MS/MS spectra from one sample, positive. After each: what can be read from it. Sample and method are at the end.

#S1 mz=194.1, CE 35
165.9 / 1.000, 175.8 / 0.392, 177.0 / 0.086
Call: Tentative composition C10H12NO3+. The call may need more than this one scan. Eluted at 10.0 min.

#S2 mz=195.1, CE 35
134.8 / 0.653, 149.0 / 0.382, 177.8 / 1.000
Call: Tentative composition C8H11N4O2+. The call may need more than this one scan. Eluted at 35.2 min.

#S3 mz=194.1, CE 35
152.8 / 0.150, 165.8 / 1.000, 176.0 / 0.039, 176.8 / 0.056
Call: Tentative composition C10H12NO3+. The call may need more than this one scan. Eluted at 11.3 min.

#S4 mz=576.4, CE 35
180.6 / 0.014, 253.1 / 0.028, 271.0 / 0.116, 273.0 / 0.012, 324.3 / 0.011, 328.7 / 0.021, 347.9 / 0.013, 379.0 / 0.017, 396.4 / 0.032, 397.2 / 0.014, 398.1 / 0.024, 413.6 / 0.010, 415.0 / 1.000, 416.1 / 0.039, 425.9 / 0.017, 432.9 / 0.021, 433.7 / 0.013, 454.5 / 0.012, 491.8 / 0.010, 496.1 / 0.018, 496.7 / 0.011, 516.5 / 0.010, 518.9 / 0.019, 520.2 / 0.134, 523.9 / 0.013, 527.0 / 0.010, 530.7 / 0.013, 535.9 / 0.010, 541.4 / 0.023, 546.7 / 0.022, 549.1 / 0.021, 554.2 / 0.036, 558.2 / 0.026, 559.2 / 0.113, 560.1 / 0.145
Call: Tentative composition C33H54NO7+. The call may need more than this one scan. Eluted at 24.9 min.

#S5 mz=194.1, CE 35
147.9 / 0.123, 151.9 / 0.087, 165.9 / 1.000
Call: Tentative composition C10H12NO3+. The call may need more than this one scan. Eluted at 16.3 min.

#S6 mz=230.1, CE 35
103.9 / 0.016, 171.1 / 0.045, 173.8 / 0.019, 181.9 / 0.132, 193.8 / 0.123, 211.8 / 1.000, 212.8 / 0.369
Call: Tentative composition C10H16NO5+. The call may need more than this one scan. Eluted at 23.8 min.

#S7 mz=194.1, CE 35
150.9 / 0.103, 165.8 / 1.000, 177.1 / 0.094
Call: Tentative composition C10H12NO3+. The call may need more than this one scan. Eluted at 13.3 min.

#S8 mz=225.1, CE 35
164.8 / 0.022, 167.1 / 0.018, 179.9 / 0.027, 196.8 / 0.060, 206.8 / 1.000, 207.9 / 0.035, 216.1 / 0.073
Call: Tentative composition C12H17O4+. The call may need more than this one scan. Eluted at 8.8 min.

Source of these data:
Source given for the study: Solanum lycopersicum
Instrument: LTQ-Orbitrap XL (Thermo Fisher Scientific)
Sample: dev stage: stage 3 fruit; organism: Solanum lycopersicum; ecotype: Micro-Tom; cultivar: Micro-Tom; tissue: fruit
Data set: Comparison of tomato fruit metabolites among fruit maturation
